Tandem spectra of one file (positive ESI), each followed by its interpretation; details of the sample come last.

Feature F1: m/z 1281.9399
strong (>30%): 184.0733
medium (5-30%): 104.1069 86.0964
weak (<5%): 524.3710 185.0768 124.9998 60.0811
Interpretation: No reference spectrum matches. No formula scored well. Low-mass fragments fit 104.1069 C5H14NO+, 86.0964 C5H12N+. Possible markers: 104.1069 (choline). tR 319 s.

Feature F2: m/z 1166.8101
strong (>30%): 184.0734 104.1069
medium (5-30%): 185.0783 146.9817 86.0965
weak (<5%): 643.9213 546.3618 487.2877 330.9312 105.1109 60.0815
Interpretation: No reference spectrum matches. No formula scored well. Low-mass fragments fit 104.1069 C5H14NO+, 86.0965 C5H12N+. Possible markers: 104.1069 (choline). tR 320 s.

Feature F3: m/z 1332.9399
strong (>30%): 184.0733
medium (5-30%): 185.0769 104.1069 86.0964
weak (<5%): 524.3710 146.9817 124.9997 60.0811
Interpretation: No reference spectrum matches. No formula scored well. Low-mass fragments fit 104.1069 C5H14NO+, 86.0964 C5H12N+. Possible markers: 104.1069 (choline). tR 321 s.

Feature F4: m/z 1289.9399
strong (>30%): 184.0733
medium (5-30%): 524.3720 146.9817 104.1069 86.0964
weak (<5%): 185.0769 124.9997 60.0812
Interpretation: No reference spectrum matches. No formula scored well. Low-mass fragments fit 104.1069 C5H14NO+, 86.0964 C5H12N+. Possible markers: 104.1069 (choline). tR 321 s.

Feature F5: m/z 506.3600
strong (>30%): 184.0731 [C5H15NO4P+] 104.1069 [C5H14NO+] 86.0963 [C5H12N+] 72.0446 [C3H6NO+]
medium (5-30%): 506.3580 [precursor] 489.3668 367.3202 [C23H43O3+] 319.2281 125.0013 109.1025 95.0865 [C7H11+] 81.0706 [C6H9+] 71.0864 [C5H11+] 69.0706 [C5H9+] 60.0816 [C3H10N+] 57.0707 [C4H9+]
weak (<5%): 97.1020 [C7H13+] 67.0549 [C5H7+]
Interpretation: Likely the lipid LPC O-18:2 (C26H52NO6P, [M+H]+). tR 322 s.

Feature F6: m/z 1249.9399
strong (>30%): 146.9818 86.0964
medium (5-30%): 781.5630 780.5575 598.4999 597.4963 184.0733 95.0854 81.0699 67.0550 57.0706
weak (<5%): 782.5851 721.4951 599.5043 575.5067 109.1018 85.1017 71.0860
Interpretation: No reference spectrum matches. No formula scored well. Low-mass fragments fit 95.0854 C7H11+, 86.0964 C5H12N+, 81.0699 C6H9+, 67.0550 C5H7+, 57.0706 C4H9+. tR 341 s.

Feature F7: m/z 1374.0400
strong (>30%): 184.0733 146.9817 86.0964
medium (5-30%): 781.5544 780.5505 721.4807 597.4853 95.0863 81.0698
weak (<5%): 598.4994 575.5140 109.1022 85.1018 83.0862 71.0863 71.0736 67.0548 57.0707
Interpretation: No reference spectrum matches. No formula scored well. Low-mass fragments fit 95.0863 C7H11+, 86.0964 C5H12N+, 81.0698 C6H9+. tR 344 s.

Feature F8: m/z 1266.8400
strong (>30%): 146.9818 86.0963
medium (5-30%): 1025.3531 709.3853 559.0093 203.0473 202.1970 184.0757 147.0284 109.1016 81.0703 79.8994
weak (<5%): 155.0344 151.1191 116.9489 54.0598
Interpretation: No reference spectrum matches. No formula scored well. Low-mass fragments fit 109.1016 C8H13+, 86.0963 C5H12N+, 81.0703 C6H9+. tR 403 s.

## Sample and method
Organism: Homo sapiens
Instrument: Q Exactive
Preparation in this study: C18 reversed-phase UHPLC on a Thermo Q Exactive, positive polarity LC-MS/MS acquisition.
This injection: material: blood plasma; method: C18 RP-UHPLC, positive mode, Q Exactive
Dataset: ONR HumanStudy
Tags: Sleep
